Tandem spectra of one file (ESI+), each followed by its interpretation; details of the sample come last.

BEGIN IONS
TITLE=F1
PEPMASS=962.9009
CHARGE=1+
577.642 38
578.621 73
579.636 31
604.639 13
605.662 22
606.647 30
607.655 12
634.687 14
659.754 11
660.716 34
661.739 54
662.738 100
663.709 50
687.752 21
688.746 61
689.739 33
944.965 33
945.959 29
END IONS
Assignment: Ion formula probably C61H118NO6+. What was isolated is the M+2 isotope of that ion. Observed at 4386 s.

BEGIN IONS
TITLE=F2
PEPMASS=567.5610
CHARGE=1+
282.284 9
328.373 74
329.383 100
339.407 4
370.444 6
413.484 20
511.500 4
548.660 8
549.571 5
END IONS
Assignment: Ion formula probably C39H71N2+. This scan alone may not settle the call. Observed at 4387 s.

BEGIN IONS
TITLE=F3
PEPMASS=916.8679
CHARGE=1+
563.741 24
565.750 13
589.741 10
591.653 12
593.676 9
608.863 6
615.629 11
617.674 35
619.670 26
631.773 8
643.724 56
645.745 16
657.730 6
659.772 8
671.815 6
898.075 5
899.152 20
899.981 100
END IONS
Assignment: Ion formula probably C59H114NO5+. This scan alone may not settle the call. Observed at 4388 s.

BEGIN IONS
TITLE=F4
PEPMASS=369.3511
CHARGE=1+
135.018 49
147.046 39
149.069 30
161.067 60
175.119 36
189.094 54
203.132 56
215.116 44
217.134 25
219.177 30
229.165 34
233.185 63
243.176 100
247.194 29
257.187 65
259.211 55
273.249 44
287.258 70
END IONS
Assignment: Composition C27H45+; not identified further. This scan alone may not settle the call. Some main peaks are unassigned, so the spectrum may be mixed. Observed at 4391 s.

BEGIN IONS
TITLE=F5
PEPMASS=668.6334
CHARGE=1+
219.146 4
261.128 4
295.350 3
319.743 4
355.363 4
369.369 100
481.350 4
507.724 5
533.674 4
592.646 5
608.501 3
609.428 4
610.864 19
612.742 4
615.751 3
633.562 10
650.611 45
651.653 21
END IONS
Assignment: Composition C45H82NO2+; not identified further. This scan alone may not settle the call. Some main peaks are unassigned, so the spectrum may be mixed. Observed at 4391 s.

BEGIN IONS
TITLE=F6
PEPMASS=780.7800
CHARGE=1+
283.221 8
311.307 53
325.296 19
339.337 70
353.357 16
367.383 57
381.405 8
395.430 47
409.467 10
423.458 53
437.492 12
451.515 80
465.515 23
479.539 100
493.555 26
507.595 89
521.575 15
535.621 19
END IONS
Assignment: Ion formula probably C50H102NO4+. This scan alone may not settle the call. Observed at 4392 s.

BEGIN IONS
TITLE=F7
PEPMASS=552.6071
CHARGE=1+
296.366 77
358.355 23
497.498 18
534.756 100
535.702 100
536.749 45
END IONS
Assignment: Reads as inorganic or metal-containing ion. (p = 0.65). Observed at 4394 s.

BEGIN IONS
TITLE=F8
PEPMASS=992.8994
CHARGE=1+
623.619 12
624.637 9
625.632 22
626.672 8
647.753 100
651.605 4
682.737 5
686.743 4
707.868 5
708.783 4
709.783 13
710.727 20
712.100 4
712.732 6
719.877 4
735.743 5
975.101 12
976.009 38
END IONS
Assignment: Ion formula probably C65H118NO5+. This scan alone may not settle the call. Observed at 4398 s.

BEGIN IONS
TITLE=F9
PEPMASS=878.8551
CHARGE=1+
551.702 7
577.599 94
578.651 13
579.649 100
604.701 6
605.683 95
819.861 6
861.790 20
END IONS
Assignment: Ion formula probably C56H112NO5+. This scan alone may not settle the call. Observed at 4399 s.

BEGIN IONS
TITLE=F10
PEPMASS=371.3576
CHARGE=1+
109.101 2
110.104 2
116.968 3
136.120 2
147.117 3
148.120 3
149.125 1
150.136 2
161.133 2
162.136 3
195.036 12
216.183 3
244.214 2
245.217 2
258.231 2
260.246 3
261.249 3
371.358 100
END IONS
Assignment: Low-mass fragments fit 161.133 C12H17+, 147.117 C11H15+, 109.101 C8H13+. Observed at 4400 s.

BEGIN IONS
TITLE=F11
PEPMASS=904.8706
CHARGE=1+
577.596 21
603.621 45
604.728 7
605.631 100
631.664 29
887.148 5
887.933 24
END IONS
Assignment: Ion formula probably C58H114NO5+. This scan alone may not settle the call. Observed at 4402 s.

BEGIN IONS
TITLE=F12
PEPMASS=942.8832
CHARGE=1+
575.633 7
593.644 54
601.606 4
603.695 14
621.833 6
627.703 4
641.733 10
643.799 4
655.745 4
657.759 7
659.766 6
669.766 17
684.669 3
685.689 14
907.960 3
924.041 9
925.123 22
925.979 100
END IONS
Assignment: Ion formula probably C61H116NO5+. This scan alone may not settle the call. Observed at 4403 s.

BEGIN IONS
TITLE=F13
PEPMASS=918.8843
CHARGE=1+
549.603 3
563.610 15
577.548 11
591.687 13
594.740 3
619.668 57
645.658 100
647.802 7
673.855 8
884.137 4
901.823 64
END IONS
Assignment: Ion formula probably C59H116NO5+. Observed at 4405 s.

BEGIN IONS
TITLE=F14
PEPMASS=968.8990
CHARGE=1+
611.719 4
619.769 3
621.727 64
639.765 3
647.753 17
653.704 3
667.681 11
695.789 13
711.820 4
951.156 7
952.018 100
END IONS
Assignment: Ion formula probably C63H118NO5+. This scan alone may not settle the call. Observed at 4409 s.

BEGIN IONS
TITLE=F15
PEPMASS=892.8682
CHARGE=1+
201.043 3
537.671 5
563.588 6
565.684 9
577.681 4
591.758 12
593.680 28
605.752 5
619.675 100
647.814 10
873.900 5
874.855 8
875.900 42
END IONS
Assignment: Ion formula probably C57H114NO5+. (p = 0.78). Observed at 4411 s.
Peaks: 619.675: C43H87O+

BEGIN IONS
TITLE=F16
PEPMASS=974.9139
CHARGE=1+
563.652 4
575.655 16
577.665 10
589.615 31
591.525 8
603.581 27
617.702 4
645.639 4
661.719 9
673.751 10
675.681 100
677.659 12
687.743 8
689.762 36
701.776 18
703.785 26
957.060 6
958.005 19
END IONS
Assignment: Ion formula probably C62H120NO6+. This scan alone may not settle the call. Observed at 4412 s.

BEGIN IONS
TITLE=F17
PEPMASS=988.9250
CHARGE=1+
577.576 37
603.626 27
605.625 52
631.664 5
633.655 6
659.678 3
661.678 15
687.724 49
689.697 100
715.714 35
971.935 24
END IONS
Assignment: Ion formula probably C63H122NO6+. Observed at 4415 s.

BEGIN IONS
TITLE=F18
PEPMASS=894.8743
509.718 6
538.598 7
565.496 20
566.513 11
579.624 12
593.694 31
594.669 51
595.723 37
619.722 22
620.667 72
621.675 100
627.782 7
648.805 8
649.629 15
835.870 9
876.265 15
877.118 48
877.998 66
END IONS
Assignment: Ion formula probably C57H114NO5+. What was isolated is the M+2 isotope of that ion. Observed at 4416 s.

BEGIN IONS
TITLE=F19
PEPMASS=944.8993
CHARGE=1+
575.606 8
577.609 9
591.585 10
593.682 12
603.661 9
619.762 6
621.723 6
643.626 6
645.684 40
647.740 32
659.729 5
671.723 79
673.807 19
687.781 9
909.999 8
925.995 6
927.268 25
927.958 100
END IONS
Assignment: Ion formula probably C61H118NO5+. This scan alone may not settle the call. Observed at 4422 s.

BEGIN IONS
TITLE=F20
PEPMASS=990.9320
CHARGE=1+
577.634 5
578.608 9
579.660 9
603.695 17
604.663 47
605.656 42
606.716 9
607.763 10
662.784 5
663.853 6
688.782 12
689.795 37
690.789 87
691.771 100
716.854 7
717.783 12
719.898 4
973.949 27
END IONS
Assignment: Ion formula probably C63H122NO6+. What was isolated is the M+2 isotope of that ion. (p = 0.67). Observed at 4423 s.

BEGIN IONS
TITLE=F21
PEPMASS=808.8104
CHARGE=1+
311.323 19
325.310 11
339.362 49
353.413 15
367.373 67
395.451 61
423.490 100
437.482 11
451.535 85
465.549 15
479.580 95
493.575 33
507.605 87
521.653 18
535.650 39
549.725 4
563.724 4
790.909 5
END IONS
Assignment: Ion formula probably C52H106NO4+. This scan alone may not settle the call. Observed at 4427 s.

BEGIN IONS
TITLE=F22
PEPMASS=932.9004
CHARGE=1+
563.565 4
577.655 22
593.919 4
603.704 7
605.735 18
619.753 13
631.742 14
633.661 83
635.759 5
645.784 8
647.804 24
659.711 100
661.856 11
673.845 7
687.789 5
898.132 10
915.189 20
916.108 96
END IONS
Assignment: Ion formula probably C60H118NO5+. Observed at 4429 s.

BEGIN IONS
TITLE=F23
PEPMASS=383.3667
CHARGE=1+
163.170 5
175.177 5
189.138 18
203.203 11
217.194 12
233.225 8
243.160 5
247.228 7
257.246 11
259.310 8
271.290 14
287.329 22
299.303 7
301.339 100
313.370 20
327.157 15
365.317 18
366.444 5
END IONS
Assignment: Composition C28H47+; not identified further. This scan alone may not settle the call. Some main peaks are unassigned, so the spectrum may be mixed. Observed at 4430 s.

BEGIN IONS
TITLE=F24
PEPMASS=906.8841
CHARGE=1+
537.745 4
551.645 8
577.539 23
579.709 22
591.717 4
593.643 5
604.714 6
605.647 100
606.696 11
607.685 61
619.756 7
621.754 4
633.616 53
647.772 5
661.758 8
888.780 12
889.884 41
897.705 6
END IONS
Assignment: Ion formula probably C58H116NO5+. Observed at 4433 s.

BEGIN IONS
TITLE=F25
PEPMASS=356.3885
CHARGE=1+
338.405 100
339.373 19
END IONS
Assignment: Composition C23H50NO+; not identified further. This scan alone may not settle the call. Observed at 4438 s.

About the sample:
Organism or sample type: Homo sapiens
MS platform: LTQ Orbitrap Velos
Preparation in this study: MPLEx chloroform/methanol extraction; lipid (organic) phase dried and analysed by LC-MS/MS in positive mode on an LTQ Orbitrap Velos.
Method: lipidomics, positive mode
Time: 18 hours
Material: Calu-3 2B4 cells
Treatment: icMERS-CoV infection
Study: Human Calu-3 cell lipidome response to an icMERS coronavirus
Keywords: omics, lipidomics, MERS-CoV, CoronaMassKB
